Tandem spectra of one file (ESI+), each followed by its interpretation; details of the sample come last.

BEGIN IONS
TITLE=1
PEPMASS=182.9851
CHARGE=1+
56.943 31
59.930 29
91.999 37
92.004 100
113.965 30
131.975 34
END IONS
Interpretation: Reads as inorganic or metal-containing ion. A better scan would help confirm this. Elutes at 29.4 min. Energy setting: 53.

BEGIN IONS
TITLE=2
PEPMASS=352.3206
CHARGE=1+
55.055 8 C4H7+
65.039 5 C5H5+
67.054 24 C5H7+
67.058 4
69.070 11 C5H9+
70.065 9 C4H8N+
72.081 93 C4H10N+
79.054 8 C6H7+
81.070 13 C6H9+
90.091 17 C4H12NO+
95.086 15 C7H11+
263.292 5
352.321 100 C22H42NO2+ precursor
END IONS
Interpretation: [M+H]+ of C22H41NO2; a weak lead is 2-(dimethylamino)ethyl (9Z,12Z)-octadeca-9,12-dienoate, CCCCCC=CCC=CCCCCCCCC(=O)OCCN(C)C or something close to it. Elutes at 29.5 min. Energy setting: 53.
Ranked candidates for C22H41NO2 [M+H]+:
- 2-(dimethylamino)ethyl (9Z,12Z)-octadeca-9,12-dienoate, CCCCCC=CCC=CCCCCCCCC(=O)OCCN(C)C 0.55
- N-(1-hydroxybutan-2-yl)octadeca-9,12-dienamide, CCCCCC=CCC=CCCCCCCCC(=O)NC(CC)CO 0.05
- something else 0.40

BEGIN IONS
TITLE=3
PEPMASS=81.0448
53.998 40
54.034 100 C3H4N+ loss of HCN
81.045 60 C4H5N2+ precursor
END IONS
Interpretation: C4H5N2+; most likely C4H4N2 as [M+H]+. No structure assigned. Elutes at 29.4 min. Energy setting: 53.
Ranked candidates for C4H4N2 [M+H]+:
- Pyrimidine, c1cncnc1 0.15
- Pyridazine, c1ccnnc1 0.07
- Pyrazine, c1cnccn1 0.07
- something else 0.71

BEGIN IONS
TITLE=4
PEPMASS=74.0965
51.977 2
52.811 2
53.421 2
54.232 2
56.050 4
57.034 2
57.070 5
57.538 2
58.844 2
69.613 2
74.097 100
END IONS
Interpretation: The ion is C4H12N+. A better scan would help confirm this. Elutes at 29.4 min. Energy setting: 53.

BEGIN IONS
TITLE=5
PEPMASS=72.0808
53.019 2
56.050 11 C3H6N+ loss of CH4
57.058 33
63.977 1
64.240 2
66.033 2
70.065 9
72.081 100 C4H10N+ precursor
END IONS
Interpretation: The ion is C4H10N+. May be an in-source fragment. Elutes at 29.5 min. Energy setting: 53.

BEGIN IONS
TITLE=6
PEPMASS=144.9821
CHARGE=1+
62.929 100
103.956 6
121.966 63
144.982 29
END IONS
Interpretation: Reads as inorganic or metal-containing ion. Elutes at 29.4 min. Energy setting: 53.

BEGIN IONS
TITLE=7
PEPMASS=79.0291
51.323 6
52.019 100 C3H2N+ loss of HCN
53.003 6
66.904 8
76.920 7
END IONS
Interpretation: C4H3N2+; most likely C4H2N2 as [M+H]+. No structure assigned. Elutes at 29.4 min. Energy setting: 53.
Ranked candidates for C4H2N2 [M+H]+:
- fumaronitrile, N#CC=CC#N 0.12
- something else 0.88

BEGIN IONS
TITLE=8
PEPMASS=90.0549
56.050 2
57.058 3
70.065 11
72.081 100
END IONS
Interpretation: The ion is C3H8NO2+. Some main peaks are unassigned, so the spectrum may be mixed. The spectrum may be mixed. Elutes at 29.4 min. Energy setting: 53.

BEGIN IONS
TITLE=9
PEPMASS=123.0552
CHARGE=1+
58.994 5
80.049 42 C5H6N+ loss of HNCO
90.976 5
95.060 7 C5H7N2+ loss of CO
96.044 13 C5H6NO+ loss of HCN
106.134 6
123.055 100 C6H7N2O+ precursor
END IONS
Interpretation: Tentatively Nicotinamide, NC(=O)c1cccnc1 (C6H6N2O, [M+H]+). Elutes at 29.3 min. Energy setting: 53.
Ranked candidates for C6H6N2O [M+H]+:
- Nicotinamide, NC(=O)c1cccnc1 0.69
- Isonicotinamide, NC(=O)c1ccncc1 0.04
- something else 0.27

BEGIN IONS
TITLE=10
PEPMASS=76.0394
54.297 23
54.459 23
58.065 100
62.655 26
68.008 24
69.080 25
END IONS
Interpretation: Ion formula probably C2H6NO2+. Some main peaks are unassigned, so the spectrum may be mixed. Elutes at 29.4 min. Energy setting: 53.

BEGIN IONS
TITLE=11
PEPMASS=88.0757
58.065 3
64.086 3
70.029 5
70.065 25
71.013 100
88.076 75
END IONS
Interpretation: C4H10NO+; most likely C4H9NO as [M+H]+. No structure assigned. The spectrum may be mixed. Elutes at 29.5 min. Energy setting: 53.

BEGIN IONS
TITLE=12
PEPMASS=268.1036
56.017 4
87.919 5
92.004 11
97.111 5
119.035 8 C5H3N4+ loss of C5H11NO4
136.062 100 C5H6N5+ protonated adenine
137.046 7 C5H5N4O+ loss of C5H9NO3
179.109 6
268.104 15 C10H14N5O4+ precursor
END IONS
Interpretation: [M+H]+ of C10H13N5O4, probably Adenosine, Nc1ncnc2c1ncn2C1OC(CO)C(O)C1O. Class: Purine nucleosides. Elutes at 29.3 min. Energy setting: 53.
Ranked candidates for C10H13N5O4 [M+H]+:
- Adenosine, Nc1ncnc2c1ncn2C1OC(CO)C(O)C1O 0.83
- something else 0.17

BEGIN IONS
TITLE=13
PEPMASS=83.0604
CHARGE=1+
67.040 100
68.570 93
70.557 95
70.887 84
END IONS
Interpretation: The ion is C4H7N2+. A better scan would help confirm this. Some main peaks are unassigned, so the spectrum may be mixed. Elutes at 29.4 min. Energy setting: 53.

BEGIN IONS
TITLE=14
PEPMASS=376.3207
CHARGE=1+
67.054 20 C5H7+
70.065 13 C4H8N+
72.081 81 C4H10N+
73.054 10
79.054 11 C6H7+
91.055 19 C7H7+
92.002 14
195.122 14
228.129 11
275.102 10
376.321 100 C24H42NO2+ precursor
END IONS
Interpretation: [M+H]+ of C24H41NO2; a weak lead is CCCCCC=CCC=CCC=CCC=CCCCC(=O)OCCN(C)C or something close to it. Elutes at 29.3 min. Energy setting: 53.
Ranked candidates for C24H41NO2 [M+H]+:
- CCCCCC=CCC=CCC=CCC=CCCCC(=O)OCCN(C)C 0.45
- CCCCCCC#CC1CCCC1CC=CCCCC(=O)OCCN(C)C 0.14
- N-(4-hydroxybutyl)icosa-5,8,11,14-tetraenamide, CCCCCC=CCC=CCC=CCC=CCCCC(=O)NCCCCO 0.07
- something else 0.34

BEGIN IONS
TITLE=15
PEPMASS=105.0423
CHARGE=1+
61.511 18
62.152 18
64.016 100 C2H3NNa+ loss of C2H3N
END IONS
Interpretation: Ion formula probably C4H6N2Na+. This ion alone may not settle the call. Elutes at 29.3 min. Energy setting: 53.

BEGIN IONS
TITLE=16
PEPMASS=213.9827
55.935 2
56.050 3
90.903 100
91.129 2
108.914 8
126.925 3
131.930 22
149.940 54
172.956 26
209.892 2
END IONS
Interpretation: Reads as inorganic or metal-containing ion. Elutes at 29.3 min. Energy setting: 53.

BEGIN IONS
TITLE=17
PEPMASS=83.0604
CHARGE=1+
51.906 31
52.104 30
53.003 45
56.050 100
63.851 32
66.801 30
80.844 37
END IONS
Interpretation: C4H7N2+; most likely C4H6N2 as [M+H]+. No structure assigned. Some main peaks are unassigned, so the spectrum may be mixed. Elutes at 29.4 min. Energy setting: 53.

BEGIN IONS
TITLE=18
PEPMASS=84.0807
53.003 37
56.050 55 C3H6N+ loss of C2H4
84.081 100 C5H10N+ precursor
END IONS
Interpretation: The ion is C5H10N+. A better scan would help confirm this. The spectrum may be mixed. Elutes at 29.3 min. Energy setting: 53.
Ranked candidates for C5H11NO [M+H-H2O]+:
- Isovaleramide, CC(C)CC(N)=O 0.18
- N-Butylformamide, CCCCNC=O 0.04
- something else 0.78

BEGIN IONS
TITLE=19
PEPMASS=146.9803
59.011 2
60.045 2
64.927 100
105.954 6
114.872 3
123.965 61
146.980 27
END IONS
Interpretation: Reads as inorganic or metal-containing ion. Elutes at 29.5 min. Energy setting: 53.

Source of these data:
Sample origin: Mus musculus
MS platform: Thermo Q Exactive Orbitrap
Preparation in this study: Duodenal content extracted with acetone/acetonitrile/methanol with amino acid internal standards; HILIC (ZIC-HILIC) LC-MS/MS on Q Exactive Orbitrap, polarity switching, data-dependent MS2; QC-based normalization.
Dose: 3 µg per mouse
Treatment: intracerebroventricular leptin
Time: 4 h after injection
Material: duodenum intestinal content
Run details: sample source: Intestinal content
Dataset: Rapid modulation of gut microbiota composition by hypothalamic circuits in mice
